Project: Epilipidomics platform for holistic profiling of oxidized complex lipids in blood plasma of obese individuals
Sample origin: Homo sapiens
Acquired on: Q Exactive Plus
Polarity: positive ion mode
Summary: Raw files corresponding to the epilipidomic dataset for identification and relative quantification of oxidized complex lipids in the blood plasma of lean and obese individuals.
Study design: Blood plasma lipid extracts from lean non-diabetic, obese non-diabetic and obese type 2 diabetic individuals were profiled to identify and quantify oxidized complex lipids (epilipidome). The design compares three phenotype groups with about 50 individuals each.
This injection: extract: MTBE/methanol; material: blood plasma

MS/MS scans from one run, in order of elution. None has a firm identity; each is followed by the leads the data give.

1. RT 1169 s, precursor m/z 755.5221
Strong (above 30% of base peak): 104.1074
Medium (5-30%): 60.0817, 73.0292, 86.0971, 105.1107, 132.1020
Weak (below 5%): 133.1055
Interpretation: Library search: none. No confident formula. Fragments with one fitting formula: 132.1020 C6H14NO2+, 104.1074 C5H14NO+, 86.0971 C5H12N+, 73.0292 C3H5O2+. Often a marker: 104.1074 (choline); isomers are possible.

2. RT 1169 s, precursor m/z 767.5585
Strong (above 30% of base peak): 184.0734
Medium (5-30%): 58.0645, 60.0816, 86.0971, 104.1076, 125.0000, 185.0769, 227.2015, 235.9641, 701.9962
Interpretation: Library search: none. No confident formula. Fragments with one fitting formula: 104.1076 C5H14NO+, 86.0971 C5H12N+. Often a marker: 104.1076 (choline); isomers are possible.

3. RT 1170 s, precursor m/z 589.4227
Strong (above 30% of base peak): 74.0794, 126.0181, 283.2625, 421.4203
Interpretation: Tentative composition C32H62O7P+. This scan alone may not settle the call.

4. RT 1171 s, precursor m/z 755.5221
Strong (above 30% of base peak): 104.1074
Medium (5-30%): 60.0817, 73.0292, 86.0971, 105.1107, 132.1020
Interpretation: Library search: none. No confident formula. Fragments with one fitting formula: 132.1020 C6H14NO2+, 104.1074 C5H14NO+, 86.0971 C5H12N+. Often a marker: 104.1074 (choline); isomers are possible.

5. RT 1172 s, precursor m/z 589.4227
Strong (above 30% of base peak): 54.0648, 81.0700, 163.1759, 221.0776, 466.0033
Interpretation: Tentative composition C32H62O7P+. This scan alone may not settle the call.

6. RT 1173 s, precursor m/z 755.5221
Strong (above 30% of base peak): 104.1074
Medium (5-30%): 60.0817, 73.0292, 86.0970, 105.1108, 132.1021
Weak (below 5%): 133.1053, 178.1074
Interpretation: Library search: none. No confident formula. Fragments with one fitting formula: 132.1021 C6H14NO2+, 104.1074 C5H14NO+, 86.0970 C5H12N+, 73.0292 C3H5O2+. Often a marker: 104.1074 (choline); isomers are possible.

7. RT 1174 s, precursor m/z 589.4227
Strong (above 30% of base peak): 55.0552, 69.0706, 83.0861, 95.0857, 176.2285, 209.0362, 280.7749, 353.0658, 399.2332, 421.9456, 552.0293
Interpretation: Tentative composition C32H62O7P+. This scan alone may not settle the call.

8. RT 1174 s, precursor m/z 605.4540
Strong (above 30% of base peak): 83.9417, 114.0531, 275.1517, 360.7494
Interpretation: Tentative composition C33H66O7P+. This scan alone may not settle the call. Much of the strong signal is not assigned to this ion.

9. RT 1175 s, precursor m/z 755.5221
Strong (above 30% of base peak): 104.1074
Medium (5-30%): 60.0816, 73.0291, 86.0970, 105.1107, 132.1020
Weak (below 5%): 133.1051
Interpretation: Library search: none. No confident formula. Fragments with one fitting formula: 132.1020 C6H14NO2+, 104.1074 C5H14NO+, 86.0970 C5H12N+, 73.0291 C3H5O2+. Often a marker: 104.1074 (choline); isomers are possible.

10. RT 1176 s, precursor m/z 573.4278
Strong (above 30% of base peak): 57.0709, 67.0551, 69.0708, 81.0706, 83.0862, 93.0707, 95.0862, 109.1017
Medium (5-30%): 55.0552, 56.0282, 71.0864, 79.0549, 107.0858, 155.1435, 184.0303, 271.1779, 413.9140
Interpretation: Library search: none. No confident formula. Fragments with one fitting formula: 155.1435 C10H19O+, 109.1017 C8H13+, 107.0858 C8H11+, 95.0862 C7H11+, 93.0707 C7H9+, 83.0862 C6H11+, 81.0706 C6H9+, 79.0549 C6H7+.

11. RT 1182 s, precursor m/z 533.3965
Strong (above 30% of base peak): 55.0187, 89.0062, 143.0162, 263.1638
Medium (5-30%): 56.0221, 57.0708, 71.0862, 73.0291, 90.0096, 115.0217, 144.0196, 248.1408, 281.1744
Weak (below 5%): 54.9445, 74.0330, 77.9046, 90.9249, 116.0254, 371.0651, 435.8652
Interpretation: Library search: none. No confident formula. Fragments with one fitting formula: 73.0291 C3H5O2+, 71.0862 C5H11+.

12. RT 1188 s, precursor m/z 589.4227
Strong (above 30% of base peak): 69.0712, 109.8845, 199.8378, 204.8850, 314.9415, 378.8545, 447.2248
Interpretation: Tentative composition C32H62O7P+. This scan alone may not settle the call. Much of the strong signal is not assigned to this ion.

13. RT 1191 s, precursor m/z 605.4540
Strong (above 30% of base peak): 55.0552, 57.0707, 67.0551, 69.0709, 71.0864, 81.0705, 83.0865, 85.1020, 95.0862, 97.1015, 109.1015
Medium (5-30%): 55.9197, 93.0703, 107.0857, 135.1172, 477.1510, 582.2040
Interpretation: A weak lead: PA O-30:1, C33H65O7P, [M+H]+. This scan alone may not settle the call.
Annotated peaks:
- 55.0552: C4H7+
- 57.0707: C4H9+
- 67.0551: C5H7+
- 69.0709: C5H9+
- 71.0864: C5H11+
- 81.0705: C6H9+
- 83.0865: C6H11+
- 85.1020: C6H13+
- 93.0703: C7H9+
- 95.0862: C7H11+
- 97.1015: C7H13+
- 107.0857: C8H11+
- 109.1015: C8H13+
- 135.1172: C10H15+

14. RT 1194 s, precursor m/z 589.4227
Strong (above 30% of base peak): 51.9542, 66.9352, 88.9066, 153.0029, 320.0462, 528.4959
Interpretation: Tentative composition C32H62O7P+. This scan alone may not settle the call.

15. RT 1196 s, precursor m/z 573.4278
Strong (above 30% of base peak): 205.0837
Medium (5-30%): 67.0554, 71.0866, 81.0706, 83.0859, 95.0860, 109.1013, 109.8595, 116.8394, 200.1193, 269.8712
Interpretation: Tentative composition C37H58NaO3+. Class: Steroids and steroid derivatives.
Annotated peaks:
- 67.0554: C5H7+
- 71.0866: C5H11+
- 81.0706: C6H9+
- 83.0859: C6H11+
- 95.0860: C7H11+
- 109.1013: C8H13+
- 205.0837: C10H14NaO3+

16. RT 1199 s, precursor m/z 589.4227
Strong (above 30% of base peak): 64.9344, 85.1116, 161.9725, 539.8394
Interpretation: Tentative composition C32H62O7P+. This scan alone may not settle the call.

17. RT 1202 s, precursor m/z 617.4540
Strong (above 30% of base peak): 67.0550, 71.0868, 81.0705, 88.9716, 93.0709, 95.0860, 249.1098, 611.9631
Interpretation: Tentative composition C34H66O7P+. This scan alone may not settle the call.
Annotated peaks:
- 67.0550: C5H7+
- 71.0868: C5H11+
- 81.0705: C6H9+
- 93.0709: C7H9+
- 95.0860: C7H11+

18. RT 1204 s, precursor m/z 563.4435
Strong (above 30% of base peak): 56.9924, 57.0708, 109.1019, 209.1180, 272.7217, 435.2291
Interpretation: Likely formula C36H60O3 ([M+Na]+, ion C36H60NaO3+). Class: Steroids and steroid derivatives. This scan alone may not settle the call.
Annotated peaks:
- 57.0708: C4H9+
- 109.1019: C8H13+
- 209.1180: C12H17O3+
Ranked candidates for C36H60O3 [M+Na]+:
- CC(=O)CCCCCCC(=O)OC1CCC2(C)C(=CCC3C2CCC2(C)C(C(C)CCCC(C)C)CCC32)C1 0.12
- CC(C)CCCC(C)C1CCC2C3CC=C4CC(OC(=O)CCCCCCCC=O)CCC4(C)C3CCC12C 0.11
- not listed 0.77

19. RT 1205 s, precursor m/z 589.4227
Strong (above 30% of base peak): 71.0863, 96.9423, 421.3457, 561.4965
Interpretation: Tentative composition C32H62O7P+. This scan alone may not settle the call.

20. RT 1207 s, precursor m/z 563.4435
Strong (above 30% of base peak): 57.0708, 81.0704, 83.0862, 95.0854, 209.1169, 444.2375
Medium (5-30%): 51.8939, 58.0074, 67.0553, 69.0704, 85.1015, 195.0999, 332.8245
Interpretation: Likely formula C36H60O3 ([M+Na]+, ion C36H60NaO3+). Class: Steroids and steroid derivatives. This scan alone may not settle the call.
Annotated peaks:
- 57.0708: C4H9+
- 67.0553: C5H7+
- 69.0704: C5H9+
- 81.0704: C6H9+
- 83.0862: C6H11+
- 85.1015: C6H13+
- 95.0854: C7H11+
- 195.0999: C9H16NaO3+
Ranked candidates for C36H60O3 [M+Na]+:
- CC(=O)CCCCCCC(=O)OC1CCC2(C)C(=CCC3C2CCC2(C)C(C(C)CCCC(C)C)CCC32)C1 0.12
- CC(C)CCCC(C)C1CCC2C3CC=C4CC(OC(=O)CCCCCCCC=O)CCC4(C)C3CCC12C 0.11
- not listed 0.77

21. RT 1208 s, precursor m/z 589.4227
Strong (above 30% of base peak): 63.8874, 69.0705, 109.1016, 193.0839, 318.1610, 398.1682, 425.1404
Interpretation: A weak lead: PA 29:0, C32H63O8P, [M+H-H2O]+.

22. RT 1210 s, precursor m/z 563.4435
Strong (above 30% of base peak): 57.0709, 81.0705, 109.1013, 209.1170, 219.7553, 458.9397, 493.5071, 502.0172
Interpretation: Tentative composition C36H60NaO3+. This scan alone may not settle the call.
